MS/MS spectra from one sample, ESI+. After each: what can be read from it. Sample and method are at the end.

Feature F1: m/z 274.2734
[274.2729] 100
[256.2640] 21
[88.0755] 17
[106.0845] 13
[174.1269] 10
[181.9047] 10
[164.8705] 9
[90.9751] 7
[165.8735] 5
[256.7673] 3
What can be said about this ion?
C16H36NO2+; most likely C16H35NO2 as [M+H]+. No structure assigned.

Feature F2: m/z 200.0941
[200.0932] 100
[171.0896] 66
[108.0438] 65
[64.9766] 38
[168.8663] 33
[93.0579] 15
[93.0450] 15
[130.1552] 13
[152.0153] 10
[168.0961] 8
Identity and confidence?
No confident formula. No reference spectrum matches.

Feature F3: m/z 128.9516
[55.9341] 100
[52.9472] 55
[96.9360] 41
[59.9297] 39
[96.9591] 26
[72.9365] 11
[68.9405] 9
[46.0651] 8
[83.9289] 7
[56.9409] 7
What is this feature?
Reads as inorganic or metal-containing ion. Estimated probability 0.80.

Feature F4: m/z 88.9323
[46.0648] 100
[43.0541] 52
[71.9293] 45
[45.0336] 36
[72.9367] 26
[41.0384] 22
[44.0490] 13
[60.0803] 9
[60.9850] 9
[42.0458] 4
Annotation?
Reads as iron adduct ion (FeHO2+). Estimated probability 0.97.

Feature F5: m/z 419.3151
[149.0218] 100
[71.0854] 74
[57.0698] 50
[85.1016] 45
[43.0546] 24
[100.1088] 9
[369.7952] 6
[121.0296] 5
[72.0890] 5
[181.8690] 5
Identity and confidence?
Tentative composition C26H43O4+. This spectrum alone may not be enough to confirm it. Estimated probability 0.71.
Annotated peaks: 43.0546 C3H7+ | 57.0698 C4H9+ | 71.0854 C5H11+ | 85.1016 C6H13+

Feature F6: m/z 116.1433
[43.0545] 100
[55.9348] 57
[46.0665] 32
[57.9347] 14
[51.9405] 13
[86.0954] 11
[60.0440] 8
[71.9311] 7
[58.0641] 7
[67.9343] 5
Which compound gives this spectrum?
C7H18N+; most likely C7H17N as [M+H]+. No structure assigned.

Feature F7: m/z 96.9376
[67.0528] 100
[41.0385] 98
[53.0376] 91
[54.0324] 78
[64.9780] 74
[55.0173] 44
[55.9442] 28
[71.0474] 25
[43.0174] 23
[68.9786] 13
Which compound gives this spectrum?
No confident formula. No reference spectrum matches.

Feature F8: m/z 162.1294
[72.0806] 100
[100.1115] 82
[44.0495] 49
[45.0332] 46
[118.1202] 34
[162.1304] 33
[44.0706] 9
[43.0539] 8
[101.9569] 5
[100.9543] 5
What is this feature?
Low-mass fragments fit 100.1115 C6H14N+, 72.0806 C4H10N+, 44.0495 C2H6N+, 43.0539 C3H7+. No confident formula. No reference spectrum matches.

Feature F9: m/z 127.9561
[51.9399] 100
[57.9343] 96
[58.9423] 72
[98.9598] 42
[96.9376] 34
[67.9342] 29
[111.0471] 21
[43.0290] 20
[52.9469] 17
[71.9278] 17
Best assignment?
Reads as inorganic or metal-containing ion. Estimated probability 0.80.

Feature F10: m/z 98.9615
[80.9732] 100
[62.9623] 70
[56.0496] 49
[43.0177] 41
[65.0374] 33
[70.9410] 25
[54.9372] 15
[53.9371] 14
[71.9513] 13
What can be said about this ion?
Reads as inorganic or metal-containing ion. Estimated probability 0.80.

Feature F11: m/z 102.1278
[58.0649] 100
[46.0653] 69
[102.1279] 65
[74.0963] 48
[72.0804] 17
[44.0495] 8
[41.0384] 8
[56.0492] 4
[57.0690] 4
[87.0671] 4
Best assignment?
[M+H]+ of C6H15N, probably Triethylamine, CCN(CC)CC. Class: Organonitrogen compounds. Estimated probability 0.80.
Possible structures for C6H15N [M+H]+ (probability): Triethylamine, CCN(CC)CC (0.80) | something else (0.20)
Annotated peaks: 41.0384 C3H5+ (C3H11N lost) | 44.0495 C2H6N+ (C4H10 lost) | 46.0653 C2H8N+ (C4H8 lost) | 57.0690 C4H9+ (C2H7N lost) | 58.0649 C3H8N+ (C3H8 lost) | 72.0804 C4H10N+ (C2H6 lost) | 74.0963 C4H12N+ (C2H4 lost) | 102.1279 precursor

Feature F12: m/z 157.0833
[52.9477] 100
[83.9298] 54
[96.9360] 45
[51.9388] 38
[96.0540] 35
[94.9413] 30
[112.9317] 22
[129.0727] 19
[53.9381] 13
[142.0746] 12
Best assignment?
Reads as inorganic or metal-containing ion. Estimated probability 0.80.

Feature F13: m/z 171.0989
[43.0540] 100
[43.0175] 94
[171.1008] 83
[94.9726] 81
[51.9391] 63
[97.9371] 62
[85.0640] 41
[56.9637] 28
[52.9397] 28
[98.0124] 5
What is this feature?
Low-mass fragments fit 43.0540 C3H7+. No confident formula. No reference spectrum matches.

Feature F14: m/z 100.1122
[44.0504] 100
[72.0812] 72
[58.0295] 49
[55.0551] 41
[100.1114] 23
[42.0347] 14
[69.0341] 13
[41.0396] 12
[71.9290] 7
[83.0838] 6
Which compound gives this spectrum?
Tentative composition C6H14N+. This spectrum alone may not be enough to confirm it.

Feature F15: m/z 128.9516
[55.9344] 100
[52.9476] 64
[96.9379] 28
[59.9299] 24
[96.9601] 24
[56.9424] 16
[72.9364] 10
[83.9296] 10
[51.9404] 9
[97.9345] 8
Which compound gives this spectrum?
Reads as inorganic or metal-containing ion. Estimated probability 0.80.

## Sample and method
Source: Homo sapiens
MS platform: 6545 Q-TOF LC/MS
Dataset: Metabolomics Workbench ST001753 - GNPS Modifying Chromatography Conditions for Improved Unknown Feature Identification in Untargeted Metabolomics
